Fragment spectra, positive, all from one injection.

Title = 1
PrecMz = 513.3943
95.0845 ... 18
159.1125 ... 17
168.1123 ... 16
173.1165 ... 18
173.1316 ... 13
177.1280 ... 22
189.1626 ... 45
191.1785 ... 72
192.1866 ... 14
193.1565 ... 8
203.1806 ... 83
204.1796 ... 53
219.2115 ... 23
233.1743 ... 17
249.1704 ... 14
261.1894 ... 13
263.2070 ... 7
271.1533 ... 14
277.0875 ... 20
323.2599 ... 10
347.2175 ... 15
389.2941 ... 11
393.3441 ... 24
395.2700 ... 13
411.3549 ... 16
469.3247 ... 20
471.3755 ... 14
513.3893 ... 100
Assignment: Tentative composition C33H53O4+. Retention 227 s.
Peak formulas, by exact mass: 95.0845 C7H11+; 173.1165 C9H17O3+; 173.1316 C13H17+; 177.1280 C12H17O+; 189.1626 C14H21+; 191.1785 C14H23+; 203.1806 C15H23+; 219.2115 C16H27+; 233.1743 C12H25O4+; 323.2599 C20H35O3+; 513.3893 C33H53O4+ (precursor)

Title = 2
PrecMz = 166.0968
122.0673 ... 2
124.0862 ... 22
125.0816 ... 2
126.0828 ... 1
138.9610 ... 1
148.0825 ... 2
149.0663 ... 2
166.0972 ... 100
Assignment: Tentative composition C8H12N3O+. This scan alone may not settle the call. Retention 230 s.
Peak formulas, by exact mass: 124.0862 C6H10N3+; 166.0972 C8H12N3O+ (precursor)

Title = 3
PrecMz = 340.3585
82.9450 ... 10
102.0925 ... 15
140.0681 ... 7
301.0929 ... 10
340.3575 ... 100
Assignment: Tentative composition C22H46NO+. This scan alone may not settle the call. Retention 232 s.

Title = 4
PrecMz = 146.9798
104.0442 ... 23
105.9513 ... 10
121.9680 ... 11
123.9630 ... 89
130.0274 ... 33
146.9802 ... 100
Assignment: Reads as inorganic or metal-containing ion. Retention 239 s.

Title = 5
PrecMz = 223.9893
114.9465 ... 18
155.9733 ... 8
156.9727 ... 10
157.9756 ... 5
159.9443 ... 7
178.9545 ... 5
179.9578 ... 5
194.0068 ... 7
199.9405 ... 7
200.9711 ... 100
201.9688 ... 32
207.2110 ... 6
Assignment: Reads as inorganic or metal-containing ion. Retention 244 s.

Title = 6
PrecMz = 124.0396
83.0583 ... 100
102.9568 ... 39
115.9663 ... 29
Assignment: Tentative composition C6H6NO2+. Retention 247 s.

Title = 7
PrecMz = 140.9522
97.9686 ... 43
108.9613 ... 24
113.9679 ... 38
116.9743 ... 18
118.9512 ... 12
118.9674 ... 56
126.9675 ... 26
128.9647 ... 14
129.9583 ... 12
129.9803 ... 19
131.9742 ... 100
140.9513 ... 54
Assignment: Reads as inorganic or metal-containing ion. Retention 252 s.

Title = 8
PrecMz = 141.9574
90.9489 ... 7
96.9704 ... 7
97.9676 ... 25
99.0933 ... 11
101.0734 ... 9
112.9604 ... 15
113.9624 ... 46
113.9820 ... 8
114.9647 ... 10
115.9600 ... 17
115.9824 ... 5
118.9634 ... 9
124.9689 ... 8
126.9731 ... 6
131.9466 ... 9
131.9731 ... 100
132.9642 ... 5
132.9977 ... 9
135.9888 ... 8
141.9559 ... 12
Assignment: Reads as inorganic or metal-containing ion. Retention 253 s.

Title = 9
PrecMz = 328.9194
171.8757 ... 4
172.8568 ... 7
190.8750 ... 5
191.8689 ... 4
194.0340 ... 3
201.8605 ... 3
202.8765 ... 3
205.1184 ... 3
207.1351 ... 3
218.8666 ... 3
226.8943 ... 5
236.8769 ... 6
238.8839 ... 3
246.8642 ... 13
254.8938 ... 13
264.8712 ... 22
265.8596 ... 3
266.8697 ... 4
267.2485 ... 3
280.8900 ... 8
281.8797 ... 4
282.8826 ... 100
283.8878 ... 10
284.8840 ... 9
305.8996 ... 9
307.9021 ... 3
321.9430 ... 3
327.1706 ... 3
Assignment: Reads as inorganic or metal-containing ion. Retention 258 s.

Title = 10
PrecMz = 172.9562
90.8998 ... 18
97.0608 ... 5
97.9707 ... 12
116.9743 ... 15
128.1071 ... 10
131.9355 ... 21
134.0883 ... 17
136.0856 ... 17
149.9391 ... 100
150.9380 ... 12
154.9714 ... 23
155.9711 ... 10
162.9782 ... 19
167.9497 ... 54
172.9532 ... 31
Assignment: Reads as inorganic or metal-containing ion. This scan alone may not settle the call. Retention 258 s.

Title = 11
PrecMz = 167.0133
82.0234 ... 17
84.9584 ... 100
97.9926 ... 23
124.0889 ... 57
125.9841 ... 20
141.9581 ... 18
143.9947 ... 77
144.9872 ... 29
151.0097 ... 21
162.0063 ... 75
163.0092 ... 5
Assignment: Probably not a sample metabolite as such: calcium adduct ion, CaC5H7N2O2+. Retention 263 s.

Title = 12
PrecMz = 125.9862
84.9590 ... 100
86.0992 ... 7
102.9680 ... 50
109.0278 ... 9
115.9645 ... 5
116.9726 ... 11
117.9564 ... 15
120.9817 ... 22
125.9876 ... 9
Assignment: Probably not a sample metabolite as such: calcium adduct ion, CaC3H4NO2+. Retention 269 s.

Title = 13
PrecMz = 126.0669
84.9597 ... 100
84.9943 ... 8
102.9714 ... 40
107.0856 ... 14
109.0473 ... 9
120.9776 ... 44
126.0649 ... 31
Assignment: Likely formula C5H7N3O ([M+H]+, ion C5H8N3O+). Some main peaks are unassigned, so the spectrum may be mixed. Retention 272 s.

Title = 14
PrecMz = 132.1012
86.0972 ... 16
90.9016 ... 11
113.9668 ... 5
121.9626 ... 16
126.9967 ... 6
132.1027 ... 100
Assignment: Likely formula C6H13NO2 ([M+H]+, ion C6H14NO2+). Retention 274 s.

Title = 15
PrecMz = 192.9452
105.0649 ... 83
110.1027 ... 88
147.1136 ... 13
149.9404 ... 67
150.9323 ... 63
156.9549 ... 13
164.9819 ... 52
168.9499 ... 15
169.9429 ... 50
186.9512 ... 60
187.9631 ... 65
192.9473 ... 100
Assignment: Neutral losses: HNCO to 149.9404. No formula scored well. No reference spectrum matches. Retention 281 s.

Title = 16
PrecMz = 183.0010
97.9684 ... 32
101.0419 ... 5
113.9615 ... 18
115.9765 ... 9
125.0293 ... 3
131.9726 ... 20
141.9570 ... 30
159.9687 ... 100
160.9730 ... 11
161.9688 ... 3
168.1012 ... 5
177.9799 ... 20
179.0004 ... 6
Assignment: Reads as inorganic or metal-containing ion. Retention 286 s.

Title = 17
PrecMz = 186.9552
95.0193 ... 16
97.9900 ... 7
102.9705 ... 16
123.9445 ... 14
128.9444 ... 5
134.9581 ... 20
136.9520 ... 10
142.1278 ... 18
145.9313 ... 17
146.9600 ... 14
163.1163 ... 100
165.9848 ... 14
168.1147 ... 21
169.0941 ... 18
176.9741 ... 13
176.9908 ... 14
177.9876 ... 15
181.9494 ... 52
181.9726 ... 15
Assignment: Reads as inorganic or metal-containing ion. This scan alone may not settle the call. Retention 290 s.

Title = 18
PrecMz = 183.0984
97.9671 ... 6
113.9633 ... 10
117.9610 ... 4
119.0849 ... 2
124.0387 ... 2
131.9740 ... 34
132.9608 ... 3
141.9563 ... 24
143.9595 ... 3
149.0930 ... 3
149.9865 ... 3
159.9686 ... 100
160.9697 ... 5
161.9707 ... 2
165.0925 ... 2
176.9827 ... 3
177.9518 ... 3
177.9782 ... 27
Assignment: Reads as inorganic or metal-containing ion. Retention 291 s.

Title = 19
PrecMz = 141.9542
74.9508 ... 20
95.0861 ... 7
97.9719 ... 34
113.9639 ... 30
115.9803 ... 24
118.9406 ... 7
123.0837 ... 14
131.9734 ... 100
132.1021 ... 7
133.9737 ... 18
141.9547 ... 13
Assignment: Reads as inorganic or metal-containing ion. Retention 295 s.

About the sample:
MS platform: maXis
Study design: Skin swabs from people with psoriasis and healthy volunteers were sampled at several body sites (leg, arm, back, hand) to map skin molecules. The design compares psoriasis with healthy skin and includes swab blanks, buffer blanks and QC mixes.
Run details: run type: blank
Dataset: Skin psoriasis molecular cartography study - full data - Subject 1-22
Keywords: Skin, Psoriasis
